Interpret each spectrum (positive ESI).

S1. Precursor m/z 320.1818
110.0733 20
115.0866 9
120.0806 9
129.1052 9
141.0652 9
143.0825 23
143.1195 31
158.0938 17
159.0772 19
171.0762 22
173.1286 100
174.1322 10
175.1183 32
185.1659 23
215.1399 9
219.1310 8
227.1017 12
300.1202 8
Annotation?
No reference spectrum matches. No formula scored well. Low-mass fragments fit 141.0652 C6H9N2O2+, 120.0806 C8H10N+, 115.0866 C5H11N2O+. tR 2.3 min.

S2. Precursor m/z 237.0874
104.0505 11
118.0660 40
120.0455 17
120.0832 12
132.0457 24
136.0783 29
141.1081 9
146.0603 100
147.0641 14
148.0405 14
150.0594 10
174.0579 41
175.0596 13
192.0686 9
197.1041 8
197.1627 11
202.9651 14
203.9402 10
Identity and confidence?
Composition C11H13N2O4+; not identified further. This scan alone may not settle the call. tR 3.0 min.

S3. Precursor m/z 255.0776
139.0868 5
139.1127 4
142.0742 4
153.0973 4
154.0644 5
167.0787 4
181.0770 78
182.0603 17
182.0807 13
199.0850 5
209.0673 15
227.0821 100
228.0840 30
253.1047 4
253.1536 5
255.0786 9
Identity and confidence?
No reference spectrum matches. No formula scored well. Precursor loses CO to 227.0821, C2H2O3 to 181.0770. tR 7.0 min.

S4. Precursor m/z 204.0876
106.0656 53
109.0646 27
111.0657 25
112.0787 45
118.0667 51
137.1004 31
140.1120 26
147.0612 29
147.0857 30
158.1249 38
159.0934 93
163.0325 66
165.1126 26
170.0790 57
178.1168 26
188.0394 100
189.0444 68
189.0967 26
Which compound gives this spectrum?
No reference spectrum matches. No formula scored well. Low-mass fragments fit 111.0657 C4H7N4+. tR 10.7 min.

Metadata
Sample origin: Staphylococcus aureus
Mass spectrometer: maXis
Method: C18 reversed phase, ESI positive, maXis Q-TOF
Medium: BHI liquid medium
Treatment: monoculture
Strain: JE2
Setting: anaerobic culture
Material: culture supernatant XAD16 extract
Study: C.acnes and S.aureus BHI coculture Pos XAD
